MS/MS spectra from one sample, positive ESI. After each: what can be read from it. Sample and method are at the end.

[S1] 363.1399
[70.0660, 208] (C4H8N+)|[72.0817, 602] (C4H10N+)|[84.0454, 218] (C4H6NO+)|[90.0556, 413] (C3H8NO2+)|[97.0292, 256] (C5H5O2+)|
[130.0868, 537] (C6H12NO2+)|[131.0904, 242]|[155.0820, 226] (C7H11N2O2+)|[183.1133, 201] (C9H15N2O2+)|[197.0925, 263] (C9H13N2O3+)|
[201.0879, 999] (C8H13N2O4+)|[201.1225, 363]|[202.1277, 246]|[213.1235, 239] (C10H17N2O3+)|[225.0882, 185] (C10H13N2O4+)|
[246.0800, 176]|[345.1725, 218]|[346.1507, 290]
Best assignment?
Ion formula probably C14H23N2O9+. Elutes at 3.8 min.

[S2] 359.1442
[70.0660, 634] (C4H8N+)|[84.0452, 135] (C4H6NO+)|[97.0291, 166] (C5H5O2+)|[116.0712, 464] (C5H10NO2+)|[130.0504, 132] (C5H8NO3+)|
[138.0668, 142]|[150.0914, 256] (C9H12NO+)|[157.1342, 252] (C8H17N2O+)|[166.0617, 284]|[173.0930, 659] (C7H13N2O3+)|
[175.1198, 442]|[244.0942, 208]|[269.1259, 293]|[281.1254, 142] (C11H21O8+ loss of C4H2N2)|[311.1281, 274]|
[341.1432, 530]|[342.1225, 131]|[359.1456, 999] (C15H23N2O8+ precursor)
Best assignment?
Ion formula probably C15H23N2O8+. Another ion of the same compound would help confirm this. Elutes at 3.8 min.

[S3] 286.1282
[70.0662, 114] (C4H8N+)|[72.0816, 68] (C4H10N+)|[84.0450, 50] (C4H6NO+)|[97.0290, 110] (C5H5O2+)|[124.0397, 48] (C6H6NO2+)|
[124.0765, 86] (C7H10NO+)|[130.0865, 53] (C6H12NO2+)|[162.0556, 46]|[206.0815, 70] (C11H12NO3+ loss of C2H8O3)|[222.0773, 51] (C11H12NO4+ loss of C2H8O2)|
[227.1396, 52]|[240.0916, 48]|[250.0720, 111]|[268.0824, 232]|[268.1195, 249] (C13H18NO5+ loss of H2O)|
[268.1649, 66]|[269.1157, 52]|[286.1306, 999] (C13H20NO6+ precursor)
What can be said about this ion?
Ion formula probably C13H20NO6+. Elutes at 3.8 min.

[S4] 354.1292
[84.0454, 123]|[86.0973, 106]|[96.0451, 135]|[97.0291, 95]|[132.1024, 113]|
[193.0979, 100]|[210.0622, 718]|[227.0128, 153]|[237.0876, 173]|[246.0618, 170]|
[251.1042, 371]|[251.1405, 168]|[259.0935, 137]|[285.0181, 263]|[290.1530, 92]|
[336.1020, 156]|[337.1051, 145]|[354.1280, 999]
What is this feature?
Mass differences fit NH3 to 337.1051. Low-mass fragments fit 132.1024 C6H14NO2+, 97.0291 C5H5O2+, 96.0451 C5H6NO+, 86.0973 C5H12N+, 84.0454 C4H6NO+. Possible markers: 84.0454 (glutamate or glutamine fragment). Elutes at 3.8 min.

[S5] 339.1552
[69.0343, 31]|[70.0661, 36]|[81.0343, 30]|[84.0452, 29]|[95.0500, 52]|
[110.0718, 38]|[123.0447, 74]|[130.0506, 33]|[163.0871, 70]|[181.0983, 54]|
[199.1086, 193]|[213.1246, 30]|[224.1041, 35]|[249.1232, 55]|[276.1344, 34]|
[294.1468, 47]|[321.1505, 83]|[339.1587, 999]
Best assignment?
Low-mass fragments fit 130.0506 C5H8NO3+, 123.0447 C7H7O2+, 110.0718 C5H8N3+, 95.0500 C6H7O+, 84.0452 C4H6NO+, 81.0343 C5H5O+, 70.0661 C4H8N+, 69.0343 C4H5O+. Possible markers: 110.0718 (histidine immonium), 84.0452 (glutamate or glutamine fragment), 70.0661 (proline immonium). Elutes at 3.8 min.

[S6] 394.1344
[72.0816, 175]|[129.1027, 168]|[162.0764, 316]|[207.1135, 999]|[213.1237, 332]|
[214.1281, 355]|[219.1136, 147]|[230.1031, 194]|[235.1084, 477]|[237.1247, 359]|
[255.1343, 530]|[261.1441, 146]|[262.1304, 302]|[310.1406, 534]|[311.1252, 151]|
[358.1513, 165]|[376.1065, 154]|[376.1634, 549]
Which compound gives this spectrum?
Low-mass fragments fit 129.1027 C6H13N2O+, 72.0816 C4H10N+. Elutes at 3.8 min.

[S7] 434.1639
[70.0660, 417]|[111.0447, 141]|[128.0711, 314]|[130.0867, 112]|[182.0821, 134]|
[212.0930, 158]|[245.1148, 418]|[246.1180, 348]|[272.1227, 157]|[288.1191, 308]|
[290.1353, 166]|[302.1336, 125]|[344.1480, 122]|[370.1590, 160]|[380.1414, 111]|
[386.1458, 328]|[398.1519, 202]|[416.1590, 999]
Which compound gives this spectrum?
Low-mass fragments fit 130.0867 C6H12NO2+, 128.0711 C6H10NO2+, 111.0447 C6H7O2+, 70.0660 C4H8N+. Possible markers: 70.0660 (proline immonium). Elutes at 3.8 min.

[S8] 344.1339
[97.0292, 84] (C5H5O2+)|[107.0500, 39]|[127.0395, 96] (C6H7O3+)|[136.0762, 219] (C8H10NO+)|[143.0583, 41]|
[144.0661, 86] (C6H10NO3+)|[148.0762, 152] (C9H10NO+)|[161.0684, 47]|[165.0553, 349] (C9H9O3+)|[182.0819, 418] (C9H12NO3+)|
[194.0818, 224] (C10H12NO3+)|[260.0927, 79] (C14H14NO4+ loss of CH8O4)|[262.1083, 100] (C14H16NO4+ loss of CH6O4)|[280.1189, 685] (C14H18NO5+ loss of CH2O2 + H2O)|[298.1297, 85] (C14H20NO6+ loss of CH2O2)|
[308.1140, 999] (C15H18NO6+ loss of 2 H2O)|[326.1246, 804] (C15H20NO7+ loss of H2O)|[344.1352, 91] (C15H22NO8+ precursor)
Which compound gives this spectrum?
Likely N-Fructosyl tyrosine, O=C(O)C(Cc1ccc(O)cc1)NCC1(O)OC(CO)C(O)C1O or a close isomer (C15H21NO8, [M+H]+). Class: Carboxylic acids and derivatives. Elutes at 3.8 min.
Candidates for C15H21NO8 [M+H]+, with the chance of each: 0.18 N-(1-deoxy-fructopyranos-1-yl)-tyrosine betaine, O=C(O)C(Cc1ccc(O)cc1)NCC1(O)OCC(O)C(O)C1O; 0.17 N-Fructosyl tyrosine, O=C(O)C(Cc1ccc(O)cc1)NCC1(O)OC(CO)C(O)C1O; 0.03 O=C(O)C(Cc1ccc(O)cc1)NCC(=O)C(O)C(O)C(O)CO; 0.62 other

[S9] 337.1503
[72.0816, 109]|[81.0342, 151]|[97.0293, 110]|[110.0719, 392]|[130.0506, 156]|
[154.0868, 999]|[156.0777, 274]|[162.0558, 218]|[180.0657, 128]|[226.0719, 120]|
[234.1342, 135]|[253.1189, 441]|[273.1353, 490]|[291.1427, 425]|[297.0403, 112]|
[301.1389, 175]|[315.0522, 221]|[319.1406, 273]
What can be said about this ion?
Mass differences fit H2O to 319.1406, CH2O2 + H2O to 273.1353. Ranked ion formulas (unconfirmed): C15H21N4O5+ (score 0.88, explains 77%). The first would be C15H20N4O5 as [M+H]+. Under C15H21N4O5+: fragments: 319.1406 C15H19N4O4+, 273.1353 C14H17N4O2+, 253.1189 C12H17N2O4+, 226.0719 C10H12NO5+, 180.0657 C9H10NO3+, 162.0558 C9H8NO2+, 156.0777 C6H10N3O2+, 154.0868 C8H12NO2+, 130.0506 C5H8NO3+, 110.0719 C5H8N3+, 97.0293 C5H5O2+, 81.0342 C5H5O+, 72.0816 C4H10N+. Elutes at 3.8 min.

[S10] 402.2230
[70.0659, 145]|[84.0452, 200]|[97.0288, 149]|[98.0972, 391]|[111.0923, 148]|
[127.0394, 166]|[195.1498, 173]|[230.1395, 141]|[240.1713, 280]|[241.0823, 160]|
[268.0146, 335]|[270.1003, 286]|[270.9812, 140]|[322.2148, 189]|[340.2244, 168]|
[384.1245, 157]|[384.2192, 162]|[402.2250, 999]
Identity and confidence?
Mass differences fit C6H10O5 to 240.1713. Low-mass fragments fit 127.0394 C6H7O3+, 111.0923 C6H11N2+, 98.0972 C6H12N+, 97.0288 C5H5O2+, 84.0452 C4H6NO+, 70.0659 C4H8N+. Possible markers: 84.0452 (glutamate or glutamine fragment), 70.0659 (proline immonium). Elutes at 3.8 min.

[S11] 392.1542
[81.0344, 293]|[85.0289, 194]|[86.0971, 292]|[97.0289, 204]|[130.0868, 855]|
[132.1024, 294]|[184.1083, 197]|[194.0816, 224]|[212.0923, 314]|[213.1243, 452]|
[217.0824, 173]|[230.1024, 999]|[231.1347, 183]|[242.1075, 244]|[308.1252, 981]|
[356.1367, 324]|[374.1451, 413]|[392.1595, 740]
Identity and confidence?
Mass differences fit H2O to 374.1451, C6H10O5 to 230.1024, C6H12O6 to 212.0923. Low-mass fragments fit 132.1024 C6H14NO2+, 130.0868 C6H12NO2+, 97.0289 C5H5O2+, 86.0971 C5H12N+, 85.0289 C4H5O2+, 81.0344 C5H5O+. Possible markers: 86.0971 (leucine or isoleucine immonium). Elutes at 3.8 min.

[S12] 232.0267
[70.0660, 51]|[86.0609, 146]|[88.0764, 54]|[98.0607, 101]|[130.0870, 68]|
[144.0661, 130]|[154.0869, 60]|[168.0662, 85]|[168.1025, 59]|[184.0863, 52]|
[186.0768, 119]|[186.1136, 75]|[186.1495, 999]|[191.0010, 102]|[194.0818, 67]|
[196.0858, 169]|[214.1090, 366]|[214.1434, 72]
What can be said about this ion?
Low-mass fragments fit 168.0662 C8H10NO3+, 144.0661 C6H10NO3+, 98.0607 C5H8NO+, 86.0609 C4H8NO+, 70.0660 C4H8N+. Elutes at 3.8 min.

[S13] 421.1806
[73.0290, 115] (C3H5O2+)|[84.0451, 77] (C4H6NO+)|[84.0815, 89] (C5H10N+)|[97.0289, 83] (C5H5O2+)|[115.0398, 65] (C5H7O3+)|
[126.0555, 241] (C6H8NO2+)|[127.0589, 126]|[130.0502, 77] (C5H8NO3+)|[142.0865, 80] (C7H12NO2+)|[213.1241, 138] (C10H17N2O3+)|
[241.0832, 91] (C10H13N2O5+)|[259.1290, 136]|[271.1299, 480] (C12H19N2O5+)|[291.1359, 124] (C15H19N2O4+)|[305.1518, 148] (C16H21N2O4+)|
[337.1403, 999] (C16H21N2O6+ loss of CH8O4)|[349.1411, 65] (C17H21N2O6+ loss of H8O4)|[367.1502, 117] (C17H23N2O7+ loss of 3 H2O)
What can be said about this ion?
C17H29N2O10+; most likely C17H28N2O10 as [M+H]+. No structure assigned. Elutes at 3.8 min.

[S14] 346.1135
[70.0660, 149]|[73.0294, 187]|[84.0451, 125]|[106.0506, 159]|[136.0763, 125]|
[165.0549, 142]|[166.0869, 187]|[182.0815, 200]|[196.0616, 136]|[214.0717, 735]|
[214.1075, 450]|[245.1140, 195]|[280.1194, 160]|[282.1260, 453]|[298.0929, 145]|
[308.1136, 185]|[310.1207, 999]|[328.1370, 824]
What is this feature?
Ion formula probably C14H20NO9+. Another ion of the same compound would help confirm this. Elutes at 3.8 min.

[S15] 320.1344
[70.0660, 295] (C4H8N+)|[72.0817, 317] (C4H10N+)|[86.0972, 316] (C5H12N+)|[97.0288, 165] (C5H5O2+)|[116.0713, 260] (C5H10NO2+)|
[128.0711, 490] (C6H10NO2+)|[132.1024, 275] (C6H14NO2+)|[144.1027, 272] (C7H14NO2+)|[145.1064, 288]|[159.1135, 542]|
[187.1087, 536]|[224.0926, 297] (C11H14NO4+ loss of C2H8O4)|[242.1043, 289] (C11H16NO5+ loss of C2H6O3)|[256.1183, 244] (C12H18NO5+ loss of CH2O2 + H2O)|[274.1306, 396] (C12H20NO6+ loss of CH2O2)|
[284.1135, 696] (C13H18NO6+ loss of 2 H2O)|[302.1247, 999] (C13H20NO7+ loss of H2O)|[320.1364, 716] (C13H22NO8+ precursor)
Which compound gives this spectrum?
C13H22NO8+; most likely C13H21NO8 as [M+H]+. No structure assigned. Class: Carboxylic acids and derivatives. Elutes at 3.8 min.

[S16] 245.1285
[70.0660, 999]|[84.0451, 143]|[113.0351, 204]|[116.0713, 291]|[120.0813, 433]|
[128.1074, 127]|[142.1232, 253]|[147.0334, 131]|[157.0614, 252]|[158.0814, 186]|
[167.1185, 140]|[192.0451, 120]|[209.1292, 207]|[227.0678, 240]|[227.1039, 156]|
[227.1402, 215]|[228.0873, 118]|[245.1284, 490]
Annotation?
Tentatively cyclo(L-Phe-D-Pro), O=C1NC(Cc2ccccc2)C(=O)N2CCCC12 or a related isomer (C14H16N2O2, [M+H]+). Elutes at 3.8 min.

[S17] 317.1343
[70.0659, 135] (C4H8N+)|[84.0453, 240] (C4H6NO+)|[84.0815, 97] (C5H10N+)|[86.0973, 193] (C5H12N+)|[97.0291, 245] (C5H5O2+)|
[128.0708, 100] (C6H10NO2+)|[130.0501, 110] (C5H8NO3+)|[142.0503, 98] (C6H8NO3+)|[142.0869, 919] (C7H12NO2+)|[144.1021, 114] (C7H14NO2+)|
[226.9899, 219]|[239.1049, 97]|[245.0010, 493]|[253.0867, 144]|[253.1189, 214] (C12H17N2O4+ loss of CH2O2 + H2O)|
[271.1301, 999] (C12H19N2O5+ loss of CH2O2)|[299.1257, 324] (C13H19N2O6+ loss of H2O)|[317.1362, 506] (C13H21N2O7+ precursor)
What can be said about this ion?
Ion formula probably C13H21N2O7+. The call may need more than this one scan. Elutes at 3.8 min.

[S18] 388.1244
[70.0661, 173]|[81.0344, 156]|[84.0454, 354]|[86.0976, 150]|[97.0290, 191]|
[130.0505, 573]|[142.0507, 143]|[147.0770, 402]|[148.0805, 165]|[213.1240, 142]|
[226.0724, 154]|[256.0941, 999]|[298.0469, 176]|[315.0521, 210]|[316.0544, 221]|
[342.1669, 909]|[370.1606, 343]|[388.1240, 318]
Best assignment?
Ion formula probably C16H22NO10+. Another ion of the same compound would help confirm this. Elutes at 3.8 min.

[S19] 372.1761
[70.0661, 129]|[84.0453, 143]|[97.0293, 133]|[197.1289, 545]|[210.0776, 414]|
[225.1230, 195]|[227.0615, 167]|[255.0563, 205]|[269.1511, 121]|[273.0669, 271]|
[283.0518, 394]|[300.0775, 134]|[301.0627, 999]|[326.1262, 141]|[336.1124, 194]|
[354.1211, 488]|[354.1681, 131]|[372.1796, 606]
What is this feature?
Ion formula probably C16H26N3O7+. Elutes at 3.8 min.

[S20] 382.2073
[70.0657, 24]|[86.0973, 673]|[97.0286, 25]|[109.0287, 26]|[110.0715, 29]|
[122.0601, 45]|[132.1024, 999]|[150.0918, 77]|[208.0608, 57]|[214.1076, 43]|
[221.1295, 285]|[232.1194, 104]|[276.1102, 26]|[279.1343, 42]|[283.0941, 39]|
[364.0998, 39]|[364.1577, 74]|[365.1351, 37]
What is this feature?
Low-mass fragments fit 150.0918 C9H12NO+, 132.1024 C6H14NO2+, 86.0973 C5H12N+. Possible markers: 86.0973 (leucine or isoleucine immonium). Elutes at 3.8 min.

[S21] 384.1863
[70.0661, 41] (C4H8N+)|[84.0453, 63] (C4H6NO+)|[86.0972, 722] (C5H12N+)|[97.0291, 58] (C5H5O2+)|[110.0719, 55]|
[121.0656, 41] (C8H9O+)|[127.0396, 41] (C6H7O3+)|[132.1024, 999] (C6H14NO2+)|[156.0772, 68]|[196.0292, 59]|
[214.0394, 78]|[223.1080, 44]|[252.1098, 187] (C9H18NO7+)|[256.0514, 74]|[256.1301, 150]|
[348.1452, 102]|[366.1201, 48]|[367.1131, 101]
What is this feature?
Ion formula probably C15H30NO10+. Another ion of the same compound would help confirm this. Elutes at 3.8 min.

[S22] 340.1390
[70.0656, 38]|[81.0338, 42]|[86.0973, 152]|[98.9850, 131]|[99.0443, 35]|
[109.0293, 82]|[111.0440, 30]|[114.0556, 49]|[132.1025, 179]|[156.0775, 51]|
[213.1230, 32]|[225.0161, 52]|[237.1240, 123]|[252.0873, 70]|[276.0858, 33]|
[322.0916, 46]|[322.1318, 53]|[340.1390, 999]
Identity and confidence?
Low-mass fragments fit 156.0775 C6H10N3O2+, 132.1025 C6H14NO2+, 114.0556 C5H8NO2+, 109.0293 C6H5O2+, 99.0443 C5H7O2+, 86.0973 C5H12N+, 81.0338 C5H5O+, 70.0656 C4H8N+. Possible markers: 86.0973 (leucine or isoleucine immonium), 70.0656 (proline immonium). Elutes at 3.8 min.

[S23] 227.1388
[70.0660, 67] (C4H8N+)|[84.0452, 79] (C4H6NO+)|[84.0816, 232] (C5H10N+)|[86.0972, 149] (C5H12N+)|[97.0293, 82] (C5H5O2+)|
[98.0327, 52]|[111.0447, 57] (C6H7O2+)|[116.0712, 63] (C5H10NO2+)|[130.0502, 46] (C5H8NO3+ loss of C6H11N)|[157.0614, 147] (C6H9N2O3+ loss of C5H10)|
[167.0825, 43] (C8H11N2O2+ loss of C3H8O)|[181.0712, 50]|[182.0971, 43]|[185.0926, 64] (C8H13N2O3+ loss of C3H6)|[209.0649, 86]|
[209.0929, 378]|[209.1275, 126]|[227.1399, 999] (C11H19N2O3+ precursor)
Identity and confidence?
Ion formula probably C11H19N2O3+. Elutes at 3.8 min.

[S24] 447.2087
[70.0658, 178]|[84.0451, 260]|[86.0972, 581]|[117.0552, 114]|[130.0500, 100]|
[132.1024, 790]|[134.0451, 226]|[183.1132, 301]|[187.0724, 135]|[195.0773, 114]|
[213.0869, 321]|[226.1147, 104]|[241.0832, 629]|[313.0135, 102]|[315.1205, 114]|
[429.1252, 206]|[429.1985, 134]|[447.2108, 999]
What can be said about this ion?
Low-mass fragments fit 132.1024 C6H14NO2+, 130.0500 C5H8NO3+, 117.0552 C5H9O3+, 86.0972 C5H12N+, 84.0451 C4H6NO+, 70.0658 C4H8N+. Possible markers: 86.0972 (leucine or isoleucine immonium), 84.0451 (glutamate or glutamine fragment), 70.0658 (proline immonium). Elutes at 3.8 min.

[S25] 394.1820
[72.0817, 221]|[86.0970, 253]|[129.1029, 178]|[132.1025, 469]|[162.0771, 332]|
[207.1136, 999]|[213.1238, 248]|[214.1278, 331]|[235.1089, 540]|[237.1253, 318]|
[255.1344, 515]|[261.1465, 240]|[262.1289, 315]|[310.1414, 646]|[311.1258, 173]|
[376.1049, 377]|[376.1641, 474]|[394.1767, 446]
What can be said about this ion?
Low-mass fragments fit 162.0771 C6H12NO4+, 132.1025 C6H14NO2+, 129.1029 C6H13N2O+, 86.0970 C5H12N+, 72.0817 C4H10N+. Possible markers: 86.0970 (leucine or isoleucine immonium). Ranked ion formulas (unconfirmed): C15H28N3O9+ (score 0.20, explains 80%). Elutes at 3.9 min.

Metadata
Source given for the study: cereal vinegar sediment (food)
Instrument: Q Exactive HF-X
This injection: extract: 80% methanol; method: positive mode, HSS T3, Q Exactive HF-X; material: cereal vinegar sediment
Project: LC-MS raw data for cereal vinegar sediments
Tags: cereal vinegar sediment, LC-MS
Accession: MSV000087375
